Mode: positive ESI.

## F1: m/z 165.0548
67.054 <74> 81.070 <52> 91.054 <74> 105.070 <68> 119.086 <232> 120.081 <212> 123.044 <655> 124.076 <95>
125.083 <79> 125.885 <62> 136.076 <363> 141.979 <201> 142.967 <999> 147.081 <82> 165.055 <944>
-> Losses from the precursor: C2H2O to 123.044. Small ions: 123.044 C7H7O2+, 105.070 C8H9+, 91.054 C7H7+, 67.054 C5H7+. No formula scored well. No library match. Elutes at 2.2 min.

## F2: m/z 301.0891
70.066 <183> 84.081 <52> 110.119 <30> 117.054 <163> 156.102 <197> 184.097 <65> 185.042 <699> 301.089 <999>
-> Small ions: 117.054 C5H9O3+, 84.081 C5H10N+, 70.066 C4H8N+. Commonly read as 70.066 (proline immonium), though other structures fit. No formula scored well. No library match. Elutes at 2.2 min.

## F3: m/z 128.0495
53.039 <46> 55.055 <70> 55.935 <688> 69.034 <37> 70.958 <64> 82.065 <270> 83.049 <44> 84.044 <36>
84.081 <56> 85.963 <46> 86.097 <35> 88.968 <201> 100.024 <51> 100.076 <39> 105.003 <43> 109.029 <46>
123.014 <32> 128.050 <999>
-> Ion formula C9H6N+; adduct and structure open. Another ion of the same compound would help confirm this. Elutes at 2.3 min.

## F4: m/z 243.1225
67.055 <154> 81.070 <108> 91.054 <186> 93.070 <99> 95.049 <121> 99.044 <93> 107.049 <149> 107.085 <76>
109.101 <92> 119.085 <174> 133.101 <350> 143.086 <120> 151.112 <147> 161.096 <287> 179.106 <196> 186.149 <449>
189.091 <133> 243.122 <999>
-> Ion formula C12H19O5+; adduct and structure open. Estimated probability 1.00. Elutes at 2.4 min.
Peak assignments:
243.122: precursor
189.091: C12H13O2+
179.106: C11H15O2+
161.096: C11H13O+
151.112: C10H15O+
143.086: C11H11+
133.101: C10H13+
119.085: C9H11+
109.101: C8H13+
107.085: C8H11+
107.049: C7H7O+
99.044: C5H7O2+
95.049: C6H7O+
93.070: C7H9+
91.054: C7H7+
81.070: C6H9+
67.055: C5H7+

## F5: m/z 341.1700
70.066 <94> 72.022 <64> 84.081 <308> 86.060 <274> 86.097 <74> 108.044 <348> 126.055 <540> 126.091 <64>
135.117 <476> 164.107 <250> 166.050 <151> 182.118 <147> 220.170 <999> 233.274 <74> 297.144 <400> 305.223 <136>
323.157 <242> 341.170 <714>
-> Best ion formula, uncertain: C16H25N2O6+. A better scan would help confirm this. Estimated probability 0.75. Elutes at 2.2 min.
Peak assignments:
341.170: precursor
297.144: C14H21N2O5+
220.170: C14H22NO+
182.118: C10H16NO2+
166.050: C8H8NO3+
164.107: C10H14NO+
135.117: C10H15+
126.091: C7H12NO+
126.055: C6H8NO2+
108.044: C6H6NO+
86.097: C5H12N+
86.060: C4H8NO+
84.081: C5H10N+
70.066: C4H8N+

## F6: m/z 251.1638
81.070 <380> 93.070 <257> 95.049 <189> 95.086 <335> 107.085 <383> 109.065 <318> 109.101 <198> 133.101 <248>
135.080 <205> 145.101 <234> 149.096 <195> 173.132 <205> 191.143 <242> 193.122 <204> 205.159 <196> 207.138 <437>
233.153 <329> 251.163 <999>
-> Losses from the precursor: H2O to 233.153, CH2O2 to 205.159, C2H4O2 to 191.143. Small ions: 173.132 C13H17+, 149.096 C10H13O+, 145.101 C11H13+, 135.080 C9H11O+, 133.101 C10H13+, 109.101 C8H13+, 109.065 C7H9O+, 107.085 C8H11+, 95.086 C7H11+, 95.049 C6H7O+, 93.070 C7H9+, 81.070 C6H9+. No formula scored well. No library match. Elutes at 2.3 min.

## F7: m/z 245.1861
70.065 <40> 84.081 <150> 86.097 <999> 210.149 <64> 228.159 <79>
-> Tentatively H-Leu-Ile-OH, CCC(C)C(NC(=O)C(N)CC(C)C)C(=O)O or a related isomer (C12H24N2O3, [M+H]+). Estimated probability 0.55. Elutes at 2.1 min.
Peak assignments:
228.159: C12H22NO3+
210.149: C12H20NO2+
86.097: C5H12N+
84.081: C5H10N+
70.065: C4H8N+

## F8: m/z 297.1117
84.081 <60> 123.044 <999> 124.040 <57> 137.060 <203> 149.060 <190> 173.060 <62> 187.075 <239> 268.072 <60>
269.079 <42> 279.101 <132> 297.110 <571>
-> C18H17O4+; most likely C18H16O4 as [M+H]+. No structure assigned. Estimated probability 0.72. Elutes at 2.4 min.
Peak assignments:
297.110: precursor
279.101: C18H15O3+
187.075: C12H11O2+
173.060: C11H9O2+
149.060: C9H9O2+
137.060: C8H9O2+
123.044: C7H7O2+
Possible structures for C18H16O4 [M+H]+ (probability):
5,6,6a,7-tetrahydrobenzo[a]anthracene-3,4,9,10-tetrol, Oc1cc2c(cc1O)CC1CCc3c(ccc(O)c3O)C1=C2: 0.40
5,6,11,12-tetrahydrotetracene-1,4,7,10-tetrol, Oc1ccc(O)c2c1CC1=C(C2)Cc2c(O)ccc(O)c2C1: 0.05
not listed: 0.55

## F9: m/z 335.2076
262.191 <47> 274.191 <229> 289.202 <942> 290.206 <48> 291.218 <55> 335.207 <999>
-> Losses from the precursor: CH2O2 to 289.202. Formula candidates: C17H27N4O3+ (score 0.84, explains 85%); C16H31O7+ (score 0.16, explains 40%). Top candidate: [M+H]+ of C17H26N4O3. Assuming C17H27N4O3+: assigned ions: 291.218 C16H27N4O+, 289.202 C16H25N4O+, 274.191 C16H24N3O+, 262.191 C15H24N3O+. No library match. Elutes at 2.3 min.

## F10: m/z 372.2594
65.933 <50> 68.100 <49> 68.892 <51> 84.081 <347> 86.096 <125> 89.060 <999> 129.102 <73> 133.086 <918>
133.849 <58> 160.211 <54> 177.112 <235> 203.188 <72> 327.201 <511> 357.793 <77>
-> Best ion formula, uncertain: C16H38NO8+. Estimated probability 0.87. Elutes at 2.3 min.
Peak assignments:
327.201: C14H31O8+
177.112: C8H17O4+
133.086: C6H13O3+
89.060: C4H9O2+

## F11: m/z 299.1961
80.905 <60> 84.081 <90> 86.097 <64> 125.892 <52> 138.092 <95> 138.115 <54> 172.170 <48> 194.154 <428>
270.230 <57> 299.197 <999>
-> Best ion formula, uncertain: C15H27N2O4+. Estimated probability 0.89. Elutes at 2.3 min.
Peak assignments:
299.197: precursor
194.154: C12H20NO+
172.170: C10H22NO+
138.092: C8H12NO+
86.097: C5H12N+
84.081: C5H10N+

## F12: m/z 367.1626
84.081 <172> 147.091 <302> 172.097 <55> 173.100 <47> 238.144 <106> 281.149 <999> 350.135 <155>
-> Best ion formula, uncertain: C16H23N4O6+. A better scan would help confirm this. Estimated probability 0.75. Elutes at 2.3 min.
Peak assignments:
350.135: C16H20N3O6+
281.149: C14H21N2O4+
238.144: C13H20NO3+
172.097: C8H14NO3+
147.091: C9H11N2+
84.081: C5H10N+

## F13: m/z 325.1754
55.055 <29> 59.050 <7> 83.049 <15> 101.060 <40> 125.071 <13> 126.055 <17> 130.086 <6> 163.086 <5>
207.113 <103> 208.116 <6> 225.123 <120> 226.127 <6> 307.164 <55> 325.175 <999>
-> Best ion formula, uncertain: C16H25N2O5+. A better scan would help confirm this. Estimated probability 0.78. Elutes at 2.4 min.
Peak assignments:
325.175: precursor
307.164: C16H23N2O4+
225.123: C11H17N2O3+
207.113: C11H15N2O2+
163.086: C9H11N2O+
130.086: C6H12NO2+
126.055: C6H8NO2+
125.071: C6H9N2O+
101.060: C5H9O2+
83.049: C5H7O+
59.050: C3H7O+
55.055: C4H7+

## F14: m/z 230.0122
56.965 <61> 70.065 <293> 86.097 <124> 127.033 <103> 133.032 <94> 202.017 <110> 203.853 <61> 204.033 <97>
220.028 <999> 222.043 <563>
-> Losses from the precursor: CO to 202.017. No formula scored well. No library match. Elutes at 2.4 min.

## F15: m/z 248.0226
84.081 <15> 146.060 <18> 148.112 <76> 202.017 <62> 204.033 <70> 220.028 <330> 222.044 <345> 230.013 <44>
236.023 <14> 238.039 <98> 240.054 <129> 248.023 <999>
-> Reads as calcium adduct ion (CaC10H10NO4+). Estimated probability 0.82. Elutes at 2.4 min.

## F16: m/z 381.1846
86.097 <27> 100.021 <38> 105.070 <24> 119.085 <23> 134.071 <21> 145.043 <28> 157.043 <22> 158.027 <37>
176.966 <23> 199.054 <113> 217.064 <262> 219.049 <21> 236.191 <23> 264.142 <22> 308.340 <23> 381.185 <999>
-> Small ions: 134.071 C7H8N3+, 105.070 C8H9+, 86.097 C5H12N+. Formula candidates: C19H29N2O4S+ (score 0.11, explains 69%). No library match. Elutes at 2.3 min.

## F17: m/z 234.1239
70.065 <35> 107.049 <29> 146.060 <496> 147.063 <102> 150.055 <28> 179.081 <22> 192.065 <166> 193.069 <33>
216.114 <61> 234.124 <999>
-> Best ion formula, uncertain: C12H16N3O2+. A better scan would help confirm this. Estimated probability 0.75. Elutes at 2.3 min.
Peak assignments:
234.124: precursor
216.114: C12H14N3O+
179.081: C9H11N2O2+
150.055: C8H8NO2+
146.060: C9H8NO+
107.049: C7H7O+
70.065: C4H8N+

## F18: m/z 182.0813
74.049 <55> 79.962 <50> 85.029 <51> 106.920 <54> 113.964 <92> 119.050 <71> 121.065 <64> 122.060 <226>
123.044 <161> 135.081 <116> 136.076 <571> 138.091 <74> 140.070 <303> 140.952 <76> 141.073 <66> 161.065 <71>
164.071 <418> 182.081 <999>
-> C9H12NO3+; most likely C9H11NO3 as [M+H]+. No structure assigned. Estimated probability 0.88. Elutes at 2.2 min.
Peak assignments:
182.081: precursor
164.071: C9H10NO2+
140.070: C7H10NO2+
138.091: C8H12NO+
136.076: C8H10NO+
123.044: C7H7O2+
122.060: C7H8NO+
121.065: C8H9O+
119.050: C8H7O+
85.029: C4H5O2+

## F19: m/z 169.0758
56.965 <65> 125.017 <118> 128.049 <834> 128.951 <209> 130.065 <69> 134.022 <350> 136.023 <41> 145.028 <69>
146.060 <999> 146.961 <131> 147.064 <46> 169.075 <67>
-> Reads as calcium adduct ion (CaC5H13N4+). Estimated probability 0.74. Elutes at 2.4 min.

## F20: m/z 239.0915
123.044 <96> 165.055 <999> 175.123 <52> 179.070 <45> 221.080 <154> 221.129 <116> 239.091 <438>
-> C12H15O5+; most likely C12H14O5 as [M+H]+. No structure assigned. A better scan would help confirm this. Estimated probability 0.71. Elutes at 2.2 min.
Peak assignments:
239.091: precursor
221.080: C12H13O4+
179.070: C10H11O3+
165.055: C9H9O3+
123.044: C7H7O2+

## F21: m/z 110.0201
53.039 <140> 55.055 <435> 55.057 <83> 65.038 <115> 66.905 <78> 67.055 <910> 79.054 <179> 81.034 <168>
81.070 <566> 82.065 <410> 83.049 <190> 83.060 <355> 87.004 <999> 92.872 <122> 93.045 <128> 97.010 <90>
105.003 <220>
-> Reads as magnesium adduct ion (MgC2H4N3O+). A better scan would help confirm this. Estimated probability 0.89. Elutes at 2.2 min.

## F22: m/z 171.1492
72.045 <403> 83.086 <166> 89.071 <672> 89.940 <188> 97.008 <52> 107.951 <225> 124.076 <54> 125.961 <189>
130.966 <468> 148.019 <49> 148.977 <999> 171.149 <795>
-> Best ion formula, uncertain: C9H19N2O+. Elutes at 2.2 min.

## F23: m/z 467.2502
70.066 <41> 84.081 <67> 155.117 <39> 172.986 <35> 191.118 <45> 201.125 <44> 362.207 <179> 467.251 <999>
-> C22H35N4O7+; most likely C22H34N4O7 as [M+H]+. No structure assigned. A better scan would help confirm this. Estimated probability 0.71. Elutes at 2.2 min.
Peak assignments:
467.251: precursor
362.207: C19H28N3O4+
201.125: C12H15N3+•
191.118: C11H15N2O+
155.117: C8H15N2O+
84.081: C5H10N+
70.066: C4H8N+

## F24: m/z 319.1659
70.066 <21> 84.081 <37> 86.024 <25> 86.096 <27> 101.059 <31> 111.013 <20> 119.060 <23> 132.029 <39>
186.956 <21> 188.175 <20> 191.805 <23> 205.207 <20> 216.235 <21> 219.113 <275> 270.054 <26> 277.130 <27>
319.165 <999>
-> Best ion formula, uncertain: C17H23N2O4+. Estimated probability 0.67. Elutes at 2.2 min.
Peak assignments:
319.165: precursor
219.113: C12H15N2O2+
132.029: C4H6NO4+
119.060: C7H7N2+
101.059: C5H9O2+
86.096: C5H12N+
86.024: C3H4NO2+
84.081: C5H10N+
70.066: C4H8N+

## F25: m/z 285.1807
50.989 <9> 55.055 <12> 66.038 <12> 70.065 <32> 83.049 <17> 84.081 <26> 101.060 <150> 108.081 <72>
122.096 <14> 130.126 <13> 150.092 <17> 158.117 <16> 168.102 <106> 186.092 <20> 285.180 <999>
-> Best ion formula, uncertain: C14H25N2O4+. Estimated probability 0.58. Elutes at 2.3 min.
Peak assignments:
285.180: precursor
186.092: C12H12NO+
168.102: C9H14NO2+
158.117: C8H16NO2+
150.092: C9H12NO+
122.096: C8H12N+
108.081: C7H10N+
101.060: C5H9O2+
84.081: C5H10N+
83.049: C5H7O+
70.065: C4H8N+
55.055: C4H7+
Possible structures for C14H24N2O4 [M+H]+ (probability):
O=C(O)CCCCN=CCCC=NCCCCC(=O)O (in silico): 0.13
not listed: 0.87

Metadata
Sample origin: Mus musculus
Instrument: Q Exactive
Method: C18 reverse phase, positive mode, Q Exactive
Material: stool
Strain: C57BL/6N
Time: surgery
Latitude and longitude as deposited: 42.06 N, 87.67 W
Sleep: sleep deprivation
Extract: methanol-water (1:1)
Treatment: MV
Study: ONR Primary - Stool
